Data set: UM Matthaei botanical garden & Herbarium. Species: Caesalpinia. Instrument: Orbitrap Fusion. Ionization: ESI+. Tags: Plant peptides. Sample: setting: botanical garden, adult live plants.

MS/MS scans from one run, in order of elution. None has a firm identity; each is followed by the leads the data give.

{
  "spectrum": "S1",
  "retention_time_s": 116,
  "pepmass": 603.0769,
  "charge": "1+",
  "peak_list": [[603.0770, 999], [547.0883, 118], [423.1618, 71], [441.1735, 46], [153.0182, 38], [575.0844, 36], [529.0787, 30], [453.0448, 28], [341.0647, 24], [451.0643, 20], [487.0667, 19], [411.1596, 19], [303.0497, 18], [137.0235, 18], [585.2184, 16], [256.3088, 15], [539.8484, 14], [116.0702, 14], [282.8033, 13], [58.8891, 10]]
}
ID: Tentative composition C30H19O14+.
Annotated peaks: 137.0235: C7H5O3+; 153.0182: C7H5O4+; 303.0497: C15H11O7+; 341.0647: C18H13O7+; 451.0643: C23H15O10+ (C7H4O4 lost); 453.0448: C22H13O11+ (C8H6O3 lost); 487.0667: C26H15O10+ (C4H4O4 lost); 529.0787: C28H17O11+ (C2H2O3 lost); 547.0883: C28H19O12+ (C2O2 lost); 575.0844: C29H19O13+ (CO lost); 603.0770: precursor
Chance of each structure for C30H18O14 [M+H]+: O=C1c2c(O)cc(O)cc2OC2(c3ccc(O)c(O)c3)Oc3ccc(-c4oc5cc(O)cc(O)c5c(=O)c4O)cc3OC12O, p=0.13; O=C1C(=O)C(c2ccc3c(c2)OC2(O)C(=O)c4c(O)cc(O)cc4OC2(c2ccc(O)c(O)c2)O3)Oc2cc(O)cc(O)c21, p=0.05; other, p=0.82

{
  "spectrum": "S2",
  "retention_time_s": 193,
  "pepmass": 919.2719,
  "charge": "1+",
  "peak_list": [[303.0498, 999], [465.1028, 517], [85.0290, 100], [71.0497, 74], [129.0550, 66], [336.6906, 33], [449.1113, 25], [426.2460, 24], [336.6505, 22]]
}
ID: Tentatively CC1OC(OCC2OC(OC3C(Oc4c(-c5ccc(O)c(O)c5)oc5cc(OC6OC(C)C(O)C(O)C6O)cc(O)c5c4=O)OC(CO)C(O)C3O)C(O)C(O)C2O)C(O)C(O)C1O or a related isomer (C39H50O25, [M+H]+). Class: Flavonoids.
Annotated peaks: 71.0497: C4H7O+; 85.0290: C4H5O2+; 129.0550: C6H9O3+; 303.0498: C15H11O7+; 465.1028: C21H21O12+
Chance of each structure for C39H50O25 [M+H]+: CC1OC(OCC2OC(Oc3c(-c4ccc(O)c(O)c4)oc4cc(OC5OC(CO)C(O)C(O)C5O)cc(O)c4c3=O)C(OC3OC(C)C(O)C(O)C3O)C(O)C2O)C(O)C(O)C1O, p=0.24; Quercetin 3-(glucosyl-(1->4)-rhamnoside) 7-rutinoside, CC1OC(OCC2OC(Oc3cc(O)c4c(=O)c(OC5OC(C)C(OC6OC(CO)C(O)C(O)C6O)C(O)C5O)c(-c5ccc(O)c(O)c5)oc4c3)C(O)C(O)C2O)C(O)C(O)C1O, p=0.14; CC1OC(OCC2OC(OC3C(Oc4c(-c5ccc(O)c(O)c5)oc5cc(OC6OC(C)C(O)C(O)C6O)cc(O)c5c4=O)OC(CO)C(O)C3O)C(O)C(O)C2O)C(O)C(O)C1O, p=0.06; other, p=0.56

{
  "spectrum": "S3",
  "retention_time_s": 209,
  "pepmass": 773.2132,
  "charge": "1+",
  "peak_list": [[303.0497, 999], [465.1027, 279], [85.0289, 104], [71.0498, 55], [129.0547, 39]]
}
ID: C33H41O21+; most likely C33H40O21 as [M+H]+. No structure assigned. Class: Flavonoids.
Annotated peaks: 71.0498: C4H7O+; 85.0289: C4H5O2+; 303.0497: C15H11O7+; 465.1027: C21H21O12+
Chance of each structure for C33H40O21 [M+H]+: CC1OC(OC2C(Oc3c(-c4ccc(O)c(O)c4)oc4cc(OC5OC(CO)C(O)C(O)C5O)cc(O)c4c3=O)OC(CO)C(O)C2O)C(O)C(O)C1O, p=0.08; CC1OC(OCC2OC(Oc3c(-c4ccc(O)cc4)oc4cc(O)c(OC5OC(CO)C(O)C(O)C5O)c(O)c4c3=O)C(O)C(O)C2O)C(O)C(O)C1O, p=0.04; CC1OC(OCC2OC(Oc3cc(O)c4c(=O)c(OC5OC(CO)C(O)C(O)C5O)c(-c5ccc(O)c(O)c5)oc4c3)C(O)C(O)C2O)C(O)C(O)C1O, p=0.03; other, p=0.85

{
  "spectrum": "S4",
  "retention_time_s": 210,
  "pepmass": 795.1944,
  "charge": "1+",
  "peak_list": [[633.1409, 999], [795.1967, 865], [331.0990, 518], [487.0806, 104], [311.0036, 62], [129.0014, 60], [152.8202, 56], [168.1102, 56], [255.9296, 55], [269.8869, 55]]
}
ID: C33H40NaO21+; most likely C33H40O21 as [M+Na]+. No structure assigned. Class: Flavonoids.
Annotated peaks: 311.0036: C12H7O10+; 331.0990: C12H20NaO9+; 487.0806: C12H23O20+; 633.1409: C27H30NaO16+ (C6H10O5 lost); 795.1967: precursor
Chance of each structure for C33H40O21 [M+Na]+: quercetin 3-rutinoside-7-galactoside, CC1OC(OCC2OC(Oc3c(-c4ccc(O)c(O)c4)oc4cc(OC5OC(CO)C(O)C(O)C5O)cc(O)c4c3=O)C(O)C(O)C2O)C(O)C(O)C1O, p=0.15; CC1OC(Oc2cc(O)c3c(=O)c(OC4OC(CO)C(O)C(O)C4O)c(-c4ccc(O)c(O)c4)oc3c2)C(O)C(O)C1OC1OC(CO)C(O)C(O)C1O, p=0.06; other, p=0.79

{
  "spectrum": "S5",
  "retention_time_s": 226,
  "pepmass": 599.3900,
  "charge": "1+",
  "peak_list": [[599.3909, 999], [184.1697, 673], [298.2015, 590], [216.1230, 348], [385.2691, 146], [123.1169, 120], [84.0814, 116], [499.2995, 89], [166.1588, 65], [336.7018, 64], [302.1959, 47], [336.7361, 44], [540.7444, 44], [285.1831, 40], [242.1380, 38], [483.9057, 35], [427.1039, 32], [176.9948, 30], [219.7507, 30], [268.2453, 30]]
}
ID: Ranked ion formulas (unconfirmed): C31H55N2O9+, score 0.34. By mass alone: 166.1588 C11H20N+, 123.1169 C9H15+, 84.0814 C5H10N+.

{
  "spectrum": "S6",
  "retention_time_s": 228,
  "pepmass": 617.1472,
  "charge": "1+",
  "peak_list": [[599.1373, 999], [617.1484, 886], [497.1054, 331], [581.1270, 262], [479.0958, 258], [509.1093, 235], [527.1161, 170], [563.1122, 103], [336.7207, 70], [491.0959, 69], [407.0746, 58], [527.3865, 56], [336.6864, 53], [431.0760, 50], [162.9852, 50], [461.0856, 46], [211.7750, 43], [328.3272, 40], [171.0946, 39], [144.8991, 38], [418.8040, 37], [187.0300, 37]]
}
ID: [M+Na]+ of C27H30O15, probably Vicenin 2, O=c1cc(-c2ccc(O)cc2)oc2c(C3OC(CO)C(O)C(O)C3O)c(O)c(C3OC(CO)C(O)C(O)C3O)c(O)c12. Class: Flavonoids.
Annotated peaks: 162.9852: C2H4NaO7+; 407.0746: C20H16NaO8+; 431.0760: C24H15O8+ (C3H15NaO7 lost); 461.0856: C25H17O9+ (C2H13NaO6 lost); 497.1054: C23H22NaO11+ (C4H8O4 lost); 509.1093: C26H21O11+ (CH9NaO4 lost); 599.1373: C27H28NaO14+ (H2O lost); 617.1484: precursor
Chance of each structure for C27H30O15 [M+Na]+: Vicenin 2, O=c1cc(-c2ccc(O)cc2)oc2c(C3OC(CO)C(O)C(O)C3O)c(O)c(C3OC(CO)C(O)C(O)C3O)c(O)c12, p=0.82; O=c1c(-c2ccc(O)cc2)coc2c(C3OC(CO)C(O)C(O)C3O)c(O)c(C3OC(CO)C(O)C(O)C3O)c(O)c12, p=0.04; other, p=0.14

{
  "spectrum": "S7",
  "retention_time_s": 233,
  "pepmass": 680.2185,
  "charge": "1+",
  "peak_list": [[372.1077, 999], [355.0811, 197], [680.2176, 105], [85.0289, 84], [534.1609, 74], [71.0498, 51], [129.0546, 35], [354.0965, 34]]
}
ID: C31H38NO16+; most likely C31H37NO16 as [M+H]+. No structure assigned. Class: Flavonoids.
Annotated peaks: 71.0498: C4H7O+; 85.0289: C4H5O2+; 355.0811: C19H15O7+; 372.1077: C19H18NO7+; 534.1609: C25H28NO12+ (C6H10O4 lost); 680.2176: precursor
Chance of each structure for C31H37NO16 [M+H]+: CC1OC(OC2C(Oc3c(-c4ccc(O)c(O)c4)oc4c(C5CCCN5)c(O)cc(O)c4c3=O)OC(CO)C(O)C2O)C(O)C(O)C1O (in silico), p=0.15; CC1OC(OCC2OC(Oc3c(-c4ccc(O)c(O)c4)oc4c(C5CCCN5)c(O)cc(O)c4c3=O)C(O)C(O)C2O)C(O)C(O)C1O (in silico), p=0.07; other, p=0.78

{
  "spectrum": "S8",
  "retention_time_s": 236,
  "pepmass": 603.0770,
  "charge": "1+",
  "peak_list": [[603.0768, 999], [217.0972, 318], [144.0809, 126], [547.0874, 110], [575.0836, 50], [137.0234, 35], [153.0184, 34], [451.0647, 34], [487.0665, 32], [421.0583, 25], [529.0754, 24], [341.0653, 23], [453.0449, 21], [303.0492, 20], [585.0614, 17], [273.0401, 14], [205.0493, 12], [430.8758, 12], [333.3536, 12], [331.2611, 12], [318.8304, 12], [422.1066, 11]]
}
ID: Tentative composition C30H19O14+. This scan alone may not settle the call.

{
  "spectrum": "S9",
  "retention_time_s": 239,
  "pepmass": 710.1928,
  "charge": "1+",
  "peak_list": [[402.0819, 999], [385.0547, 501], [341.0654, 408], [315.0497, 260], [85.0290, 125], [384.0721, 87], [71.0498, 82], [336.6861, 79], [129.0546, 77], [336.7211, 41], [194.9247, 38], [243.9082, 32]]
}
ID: Tentative composition C31H36NO18+. This scan alone may not settle the call.
Annotated peaks: 71.0498: C4H7O+; 85.0290: C4H5O2+; 129.0546: C6H9O3+; 315.0497: C16H11O7+; 341.0654: C18H13O7+; 384.0721: C19H14NO8+; 385.0547: C19H13O9+; 402.0819: C19H16NO9+

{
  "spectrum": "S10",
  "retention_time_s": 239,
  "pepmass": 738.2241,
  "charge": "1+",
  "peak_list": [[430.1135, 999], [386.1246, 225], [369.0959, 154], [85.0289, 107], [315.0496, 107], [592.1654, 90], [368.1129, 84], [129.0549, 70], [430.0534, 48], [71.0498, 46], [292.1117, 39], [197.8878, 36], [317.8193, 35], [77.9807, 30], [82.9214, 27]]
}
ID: C33H40NO18+; most likely C33H39NO18 as [M+H]+. No structure assigned. Class: Flavonoids.
Annotated peaks: 71.0498: C4H7O+; 85.0289: C4H5O2+; 129.0549: C6H9O3+; 315.0496: C16H11O7+; 368.1129: C20H18NO6+; 369.0959: C20H17O7+; 386.1246: C20H20NO7+; 430.1135: C21H20NO9+; 592.1654: C27H30NO14+ (C6H10O4 lost)

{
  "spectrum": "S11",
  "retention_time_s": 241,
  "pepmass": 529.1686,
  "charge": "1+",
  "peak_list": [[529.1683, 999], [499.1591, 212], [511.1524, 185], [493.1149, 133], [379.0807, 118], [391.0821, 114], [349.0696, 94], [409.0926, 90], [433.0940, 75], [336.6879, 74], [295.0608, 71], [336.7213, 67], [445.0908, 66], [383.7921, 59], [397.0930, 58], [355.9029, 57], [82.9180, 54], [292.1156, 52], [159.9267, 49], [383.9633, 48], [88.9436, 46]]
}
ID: Tentative composition C25H30NaO11+. This scan alone may not settle the call.

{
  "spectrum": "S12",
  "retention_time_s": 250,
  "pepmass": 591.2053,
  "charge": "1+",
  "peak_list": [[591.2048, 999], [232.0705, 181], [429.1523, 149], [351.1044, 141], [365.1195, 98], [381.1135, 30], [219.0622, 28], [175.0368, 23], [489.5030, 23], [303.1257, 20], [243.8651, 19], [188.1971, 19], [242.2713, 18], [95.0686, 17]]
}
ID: Tentatively Citrusin B, COc1cc(C(O)C(CO)Oc2c(OC)cc(C=CCO)cc2OC)ccc1OC1OC(CO)C(O)C(O)C1O or a related isomer (C27H36O13, [M+Na]+). Class: Lignan glycosides.
Annotated peaks: 175.0368: C8H8NaO3+; 219.0622: C10H12NaO4+; 232.0705: C11H13NaO4+•; 351.1044: C15H20NaO8+; 365.1195: C16H22NaO8+; 429.1523: C21H26NaO8+ (C6H10O5 lost); 591.2048: precursor
Chance of each structure for C27H36O13 [M+Na]+: Citrusin B, COc1cc(C(O)C(CO)Oc2c(OC)cc(C=CCO)cc2OC)ccc1OC1OC(CO)C(O)C(O)C1O, p=0.59; other, p=0.41

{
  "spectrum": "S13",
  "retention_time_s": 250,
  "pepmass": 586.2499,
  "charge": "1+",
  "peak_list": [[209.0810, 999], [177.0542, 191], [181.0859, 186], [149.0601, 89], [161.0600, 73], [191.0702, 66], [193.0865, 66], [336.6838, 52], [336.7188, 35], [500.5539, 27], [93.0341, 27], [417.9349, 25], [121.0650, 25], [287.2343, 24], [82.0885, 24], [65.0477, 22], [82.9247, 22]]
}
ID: Tentatively Citrusin B, COc1cc(C(O)C(CO)Oc2c(OC)cc(C=CCO)cc2OC)ccc1OC1OC(CO)C(O)C(O)C1O or a related isomer (C27H36O13, [M+NH4]+).
Annotated peaks: 149.0601: C9H9O2+; 161.0600: C10H9O2+; 177.0542: C10H9O3+; 181.0859: C10H13O3+; 191.0702: C11H11O3+; 193.0865: C11H13O3+; 209.0810: C11H13O4+
Chance of each structure for C27H36O13 [M+NH4]+: Citrusin B, COc1cc(C(O)C(CO)Oc2c(OC)cc(C=CCO)cc2OC)ccc1OC1OC(CO)C(O)C(O)C1O, p=0.30; Guaiacylglycerol beta-sinapyl ether 7-O-glucoside, COc1cc(C(OC2OC(CO)C(O)C(O)C2O)C(CO)Oc2c(OC)cc(C=CCO)cc2OC)ccc1O, p=0.11; COc1cc(C(O)C(CO)Oc2c(OC)cc(C=CCOC3OC(CO)C(O)C(O)C3O)cc2OC)ccc1O, p=0.03; other, p=0.56

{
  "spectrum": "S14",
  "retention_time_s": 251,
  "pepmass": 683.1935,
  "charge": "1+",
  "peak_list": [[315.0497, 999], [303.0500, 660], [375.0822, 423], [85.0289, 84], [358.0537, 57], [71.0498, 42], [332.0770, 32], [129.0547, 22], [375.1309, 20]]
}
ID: Ranked ion formulas (unconfirmed): C29H35N2O17+, score 0.59. Assuming C29H35N2O17+: peaks explained: 315.0497 C16H11O7+, 303.0500 C15H11O7+, 85.0289 C4H5O2+, 71.0498 C4H7O+.

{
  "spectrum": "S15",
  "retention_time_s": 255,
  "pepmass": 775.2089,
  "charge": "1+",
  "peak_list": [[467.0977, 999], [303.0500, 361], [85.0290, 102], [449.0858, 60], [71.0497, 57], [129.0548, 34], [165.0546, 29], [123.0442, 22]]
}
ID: C36H39O19+; most likely C36H38O19 as [M+H]+. No structure assigned.
Annotated peaks: 71.0497: C4H7O+; 85.0290: C4H5O2+; 303.0500: C15H11O7+; 449.0858: C24H17O9+; 467.0977: C24H19O10+

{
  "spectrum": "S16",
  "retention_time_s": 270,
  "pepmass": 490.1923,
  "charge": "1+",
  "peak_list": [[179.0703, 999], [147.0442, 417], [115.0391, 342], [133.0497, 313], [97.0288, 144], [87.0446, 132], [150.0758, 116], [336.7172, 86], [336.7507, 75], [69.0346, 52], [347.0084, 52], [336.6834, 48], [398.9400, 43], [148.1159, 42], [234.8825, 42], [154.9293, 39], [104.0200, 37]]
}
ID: C21H32NO12+; most likely C21H28O12 as [M+NH4]+. No structure assigned.
Annotated peaks: 87.0446: C4H7O2+; 97.0288: C5H5O2+; 115.0391: C5H7O3+; 133.0497: C5H9O4+; 147.0442: C9H7O2+; 150.0758: C5H12NO4+; 179.0703: C10H11O3+

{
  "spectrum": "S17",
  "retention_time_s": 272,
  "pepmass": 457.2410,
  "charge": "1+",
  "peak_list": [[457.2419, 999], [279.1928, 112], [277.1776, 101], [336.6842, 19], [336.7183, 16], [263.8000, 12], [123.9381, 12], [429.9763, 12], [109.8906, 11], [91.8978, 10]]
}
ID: Tentative composition C21H38NaO9+.
Annotated peaks: 277.1776: C15H26NaO3+ (C6H12O6 lost); 279.1928: C15H28NaO3+ (C6H10O6 lost); 457.2419: precursor

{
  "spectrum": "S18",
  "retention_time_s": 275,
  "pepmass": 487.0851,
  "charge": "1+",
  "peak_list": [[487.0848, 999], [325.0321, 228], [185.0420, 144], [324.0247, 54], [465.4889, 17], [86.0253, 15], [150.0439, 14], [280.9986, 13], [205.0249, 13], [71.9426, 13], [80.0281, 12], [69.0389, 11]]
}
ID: Tentatively Hyperoside, O=c1c(OC2OC(CO)C(O)C(O)C2O)c(-c2ccc(O)c(O)c2)oc2cc(O)cc(O)c12 or a related isomer (C21H20O12, [M+Na]+). Class: Flavonoids.
Annotated peaks: 185.0420: C6H10NaO5+; 324.0247: C15H9NaO7+•; 325.0321: C15H10NaO7+ (C6H10O5 lost); 487.0848: precursor
Chance of each structure for C21H20O12 [M+Na]+: Hyperoside, O=c1c(OC2OC(CO)C(O)C(O)C2O)c(-c2ccc(O)c(O)c2)oc2cc(O)cc(O)c12, p=0.63; Isoquercitroside, O=c1c(OC2OC(C(O)CO)C(O)C2O)c(-c2ccc(O)c(O)c2)oc2cc(O)cc(O)c12, p=0.08; other, p=0.29

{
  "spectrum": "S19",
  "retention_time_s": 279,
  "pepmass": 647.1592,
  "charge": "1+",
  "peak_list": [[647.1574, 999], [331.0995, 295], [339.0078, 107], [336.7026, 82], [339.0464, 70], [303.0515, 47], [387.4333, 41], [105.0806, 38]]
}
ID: Likely isorhamnetin-3-O-rutinoside, COc1cc(-c2oc3cc(O)cc(O)c3c(=O)c2OC2OC(COC3OC(C)C(O)C(O)C3O)C(O)C(O)C2O)ccc1O or a close isomer (C28H32O16, [M+Na]+). Class: Flavonoids.
Annotated peaks: 303.0515: C15H11O7+; 331.0995: C12H20NaO9+; 339.0464: C16H12NaO7+; 647.1574: precursor
Chance of each structure for C28H32O16 [M+Na]+: COc1cc(-c2oc3cc(O)cc(O)c3c(=O)c2OCC2OC(OC3OC(C)C(O)C(O)C3O)C(O)C(O)C2O)ccc1O, p=0.23; isorhamnetin-3-O-rutinoside, COc1cc(-c2oc3cc(O)cc(O)c3c(=O)c2OC2OC(COC3OC(C)C(O)C(O)C3O)C(O)C(O)C2O)ccc1O, p=0.12; COc1cc(-c2oc3cc(OC4OC(COC5OC(C)C(O)C(O)C5O)C(O)C(O)C4O)cc(O)c3c(=O)c2O)ccc1O, p=0.06; 3'-Methoxy-3,5,4'-trihydroxyflavone-7-neohesperidoside, COc1cc(-c2oc3cc(OC4OC(CO)C(O)C(O)C4OC4OC(C)C(O)C(O)C4O)cc(O)c3c(=O)c2O)ccc1O, p=0.05; COc1cc(-c2oc3cc(O)cc(O)c3c(=O)c2O)ccc1OC1OC(CO)C(O)C(O)C1OC1OC(C)C(O)C(O)C1O, p=0.05; other, p=0.49

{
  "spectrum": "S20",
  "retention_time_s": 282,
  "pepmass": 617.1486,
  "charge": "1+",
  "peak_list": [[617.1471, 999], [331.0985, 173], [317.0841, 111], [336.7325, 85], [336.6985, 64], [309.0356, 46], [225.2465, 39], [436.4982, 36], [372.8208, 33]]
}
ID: Tentatively kaempferol-3-O-rutinoside, CC1OC(OCC2OC(Oc3c(-c4ccc(O)cc4)oc4cc(O)cc(O)c4c3=O)C(O)C(O)C2O)C(O)C(O)C1O or a related isomer (C27H30O15, [M+Na]+).
Annotated peaks: 309.0356: C15H10NaO6+; 317.0841: C11H18NaO9+; 617.1471: precursor
Chance of each structure for C27H30O15 [M+Na]+: kaempferol-3-O-rutinoside, CC1OC(OCC2OC(Oc3c(-c4ccc(O)cc4)oc4cc(O)cc(O)c4c3=O)C(O)C(O)C2O)C(O)C(O)C1O, p=0.49; Kaempferol-7-O-neohesperidoside, CC1OC(OC2C(Oc3cc(O)c4c(=O)c(O)c(-c5ccc(O)cc5)oc4c3)OC(CO)C(O)C2O)C(O)C(O)C1O, p=0.10; Multiflorin B, CC1OC(Oc2c(-c3ccc(O)cc3)oc3cc(O)cc(O)c3c2=O)C(O)C(O)C1OC1OC(CO)C(O)C(O)C1O, p=0.05; CC1OC(OCC2OC(Oc3cc(O)cc4oc(-c5ccc(O)cc5)c(O)c(=O)c34)C(O)C(O)C2O)C(O)C(O)C1O, p=0.03; Kaempferol 7-O-rutinoside, CC1OC(OCC2OC(Oc3cc(O)c4c(=O)c(O)c(-c5ccc(O)cc5)oc4c3)C(O)C(O)C2O)C(O)C(O)C1O, p=0.03; other, p=0.30

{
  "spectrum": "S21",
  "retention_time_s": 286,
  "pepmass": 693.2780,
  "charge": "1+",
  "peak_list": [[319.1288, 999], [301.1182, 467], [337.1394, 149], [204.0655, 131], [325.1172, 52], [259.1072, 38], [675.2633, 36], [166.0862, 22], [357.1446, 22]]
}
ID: C35H41N4O11+; most likely C35H40N4O11 as [M+H]+. No structure assigned. Class: Tetrapyrroles and derivatives.
Annotated peaks: 204.0655: C11H10NO3+; 301.1182: C16H17N2O4+; 319.1288: C16H19N2O5+; 325.1172: C18H17N2O4+; 337.1394: C16H21N2O6+
Chance of each structure for C35H40N4O11 [M+H]+: COC(=O)C1C(=O)c2c([nH]c(Cc3[nH]c(C=O)c(C)c3CCO)c2C)C1c1[nH]c(C=C2NC(=O)C(C(O)CO)=C2CO)c(C)c1CCC(=O)O (in silico), p=0.11; other, p=0.89

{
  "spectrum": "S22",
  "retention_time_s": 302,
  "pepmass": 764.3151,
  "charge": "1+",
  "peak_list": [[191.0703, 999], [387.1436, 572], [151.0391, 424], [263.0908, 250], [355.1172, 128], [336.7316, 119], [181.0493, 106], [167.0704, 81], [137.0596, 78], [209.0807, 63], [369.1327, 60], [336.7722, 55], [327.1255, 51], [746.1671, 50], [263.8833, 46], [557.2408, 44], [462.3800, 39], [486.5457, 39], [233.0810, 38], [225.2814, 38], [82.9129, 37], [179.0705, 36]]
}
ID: Tentatively COc1cc(C2OC(c3cc(OC)c(OC(CO)C(O)c4ccc(OC5OC(CO)C(O)C(O)C5O)c(OC)c4)c(OC)c3)C3COCC23)ccc1O or a related isomer (C37H46O16, [M+NH4]+). Class: Lignan glycosides.
Annotated peaks: 137.0596: C8H9O2+; 151.0391: C8H7O3+; 167.0704: C9H11O3+; 181.0493: C9H9O4+; 191.0703: C11H11O3+; 209.0807: C11H13O4+; 263.0908: C14H15O5+; 355.1172: C20H19O6+; 369.1327: C21H21O6+; 387.1436: C21H23O7+; 557.2408: C30H37O10+
